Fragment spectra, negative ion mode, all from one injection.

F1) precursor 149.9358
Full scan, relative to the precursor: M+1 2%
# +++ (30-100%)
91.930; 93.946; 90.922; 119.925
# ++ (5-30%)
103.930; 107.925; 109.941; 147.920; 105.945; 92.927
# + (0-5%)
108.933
Reads as inorganic or metal-containing ion. Confidence 0.80. Eluted at 934 s. Energy setting: 21.5.

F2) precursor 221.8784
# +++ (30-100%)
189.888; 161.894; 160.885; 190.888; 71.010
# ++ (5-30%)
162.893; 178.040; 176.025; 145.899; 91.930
Reads as inorganic or metal-containing ion. Confidence 0.80. Eluted at 927 s. Energy setting: 21.5.

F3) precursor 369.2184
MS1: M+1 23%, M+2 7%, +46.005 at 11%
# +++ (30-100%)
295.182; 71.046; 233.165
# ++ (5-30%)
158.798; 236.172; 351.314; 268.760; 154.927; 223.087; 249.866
Tentative composition C22H29N2O3-. A better scan would help confirm this. Eluted at 928 s. Energy setting: 21.5.

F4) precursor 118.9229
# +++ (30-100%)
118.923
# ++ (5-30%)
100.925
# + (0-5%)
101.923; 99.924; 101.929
Reads as inorganic or metal-containing ion. Confidence 0.80. Eluted at 928 s. Energy setting: 21.5.

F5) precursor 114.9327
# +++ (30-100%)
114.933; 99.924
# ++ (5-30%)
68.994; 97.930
Reads as inorganic or metal-containing ion. A better scan would help confirm this. Confidence 0.78. Eluted at 929 s. Energy setting: 21.5.

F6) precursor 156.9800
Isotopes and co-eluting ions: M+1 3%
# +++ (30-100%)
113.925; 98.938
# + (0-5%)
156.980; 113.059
Reads as inorganic or metal-containing ion. Confidence 0.80. Eluted at 928 s. Energy setting: 21.5.

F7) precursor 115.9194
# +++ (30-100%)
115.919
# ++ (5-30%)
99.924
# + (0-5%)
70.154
Reads as inorganic or metal-containing ion. A better scan would help confirm this. Confidence 0.78. Eluted at 924 s. Energy setting: 21.5.

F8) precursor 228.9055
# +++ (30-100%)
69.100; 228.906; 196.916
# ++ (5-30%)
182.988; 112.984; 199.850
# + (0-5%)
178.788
Reads as inorganic or metal-containing ion. Confidence 0.80. The spectrum may be mixed. Eluted at 937 s. Energy setting: 21.5.

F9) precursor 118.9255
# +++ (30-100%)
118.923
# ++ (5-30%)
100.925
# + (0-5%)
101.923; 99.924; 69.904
Reads as inorganic or metal-containing ion. Confidence 0.80. The spectrum may be mixed. Eluted at 931 s. Energy setting: 21.5.

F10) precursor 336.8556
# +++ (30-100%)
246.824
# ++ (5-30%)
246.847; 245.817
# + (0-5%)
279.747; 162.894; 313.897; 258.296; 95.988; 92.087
Reads as inorganic or metal-containing ion. Confidence 0.80. Eluted at 932 s. Energy setting: 21.5.

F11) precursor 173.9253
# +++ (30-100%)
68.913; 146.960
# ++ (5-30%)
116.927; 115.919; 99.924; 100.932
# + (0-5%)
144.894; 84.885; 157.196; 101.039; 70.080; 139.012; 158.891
Reads as inorganic or metal-containing ion. Confidence 0.80. Eluted at 935 s. Energy setting: 21.5.

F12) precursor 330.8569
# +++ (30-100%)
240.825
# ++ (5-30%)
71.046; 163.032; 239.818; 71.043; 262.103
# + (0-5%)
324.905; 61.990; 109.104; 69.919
Reads as inorganic or metal-containing ion. Confidence 0.80. Eluted at 930 s. Energy setting: 21.5.

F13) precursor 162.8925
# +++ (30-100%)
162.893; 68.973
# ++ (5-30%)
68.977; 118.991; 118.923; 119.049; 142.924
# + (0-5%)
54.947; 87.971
Reads as inorganic or metal-containing ion. Confidence 0.80. The spectrum may be mixed. Eluted at 925 s. Energy setting: 21.5.

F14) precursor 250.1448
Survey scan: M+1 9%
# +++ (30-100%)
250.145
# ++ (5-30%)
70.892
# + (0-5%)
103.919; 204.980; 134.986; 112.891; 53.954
Reads as inorganic or metal-containing ion. A better scan would help confirm this. Confidence 0.78. Eluted at 938 s. Energy setting: 21.5.

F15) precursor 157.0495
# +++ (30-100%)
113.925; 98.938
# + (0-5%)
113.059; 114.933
Reads as inorganic or metal-containing ion. Confidence 0.80. The spectrum may be mixed. Eluted at 930 s. Energy setting: 21.5.

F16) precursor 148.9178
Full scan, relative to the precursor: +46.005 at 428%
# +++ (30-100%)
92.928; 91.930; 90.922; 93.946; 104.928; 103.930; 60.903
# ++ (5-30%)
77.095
Reads as inorganic or metal-containing ion. Confidence 0.80. Eluted at 932 s. Energy setting: 21.5.

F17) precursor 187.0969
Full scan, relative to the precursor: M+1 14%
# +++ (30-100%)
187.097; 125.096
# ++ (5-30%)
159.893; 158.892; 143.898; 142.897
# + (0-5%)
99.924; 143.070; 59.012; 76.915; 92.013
Reads as inorganic or metal-containing ion. A better scan would help confirm this. Confidence 0.78. Eluted at 929 s. Energy setting: 21.5.

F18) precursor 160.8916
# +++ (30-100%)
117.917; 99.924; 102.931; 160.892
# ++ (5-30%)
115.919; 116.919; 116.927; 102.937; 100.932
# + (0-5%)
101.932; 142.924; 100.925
Reads as inorganic or metal-containing ion. Confidence 0.80. The spectrum may be mixed. Eluted at 925 s. Energy setting: 21.5.

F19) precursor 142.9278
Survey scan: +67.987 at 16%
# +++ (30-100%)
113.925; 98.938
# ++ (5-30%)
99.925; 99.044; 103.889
Reads as inorganic or metal-containing ion. Confidence 0.80. Eluted at 931 s. Energy setting: 21.5.

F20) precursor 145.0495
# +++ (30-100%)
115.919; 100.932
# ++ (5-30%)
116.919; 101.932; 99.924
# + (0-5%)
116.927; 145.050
Reads as inorganic or metal-containing ion. Confidence 0.80. The spectrum may be mixed. Eluted at 928 s. Energy setting: 21.5.

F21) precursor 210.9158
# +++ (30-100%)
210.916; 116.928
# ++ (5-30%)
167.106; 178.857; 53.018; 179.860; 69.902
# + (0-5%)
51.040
Reads as inorganic or metal-containing ion. A better scan would help confirm this. Confidence 0.78. Eluted at 930 s. Energy setting: 21.5.

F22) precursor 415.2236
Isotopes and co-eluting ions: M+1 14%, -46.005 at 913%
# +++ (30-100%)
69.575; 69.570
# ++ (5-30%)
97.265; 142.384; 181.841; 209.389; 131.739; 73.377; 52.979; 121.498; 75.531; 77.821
Tentative composition C23H31N2O5-. This ion alone may not settle the call. Much of the strong signal is not assigned to this ion. Eluted at 928 s. Energy setting: 21.5.

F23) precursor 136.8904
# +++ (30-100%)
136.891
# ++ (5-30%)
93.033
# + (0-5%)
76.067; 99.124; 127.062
Reads as inorganic or metal-containing ion. A better scan would help confirm this. Confidence 0.78. The spectrum may be mixed. Eluted at 927 s. Energy setting: 21.5.

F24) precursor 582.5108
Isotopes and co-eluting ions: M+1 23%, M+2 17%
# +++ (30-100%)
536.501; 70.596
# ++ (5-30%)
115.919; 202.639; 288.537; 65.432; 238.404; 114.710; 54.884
Ion formula C35H68NO5-; adduct and structure open. A better scan would help confirm this. Much of the strong signal is not assigned to this ion. Eluted at 925 s. Energy setting: 21.5.

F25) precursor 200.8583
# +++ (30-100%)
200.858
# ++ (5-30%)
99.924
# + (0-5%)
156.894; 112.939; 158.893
Reads as inorganic or metal-containing ion. Confidence 0.80. Eluted at 931 s. Energy setting: 21.5.

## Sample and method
Sample origin: Solanum lycopersicum
MS platform: Thermo Q Exactive Plus Orbitrap
Study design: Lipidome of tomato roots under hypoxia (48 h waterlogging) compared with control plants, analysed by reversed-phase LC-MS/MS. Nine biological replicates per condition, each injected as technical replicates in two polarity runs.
Sample metadata: extract: isopropanol/chloroform/methanol lipid extraction; method: C30 reversed phase, negative mode; treatment: control (no waterlogging); strain: Moneymaker; material: roots
Data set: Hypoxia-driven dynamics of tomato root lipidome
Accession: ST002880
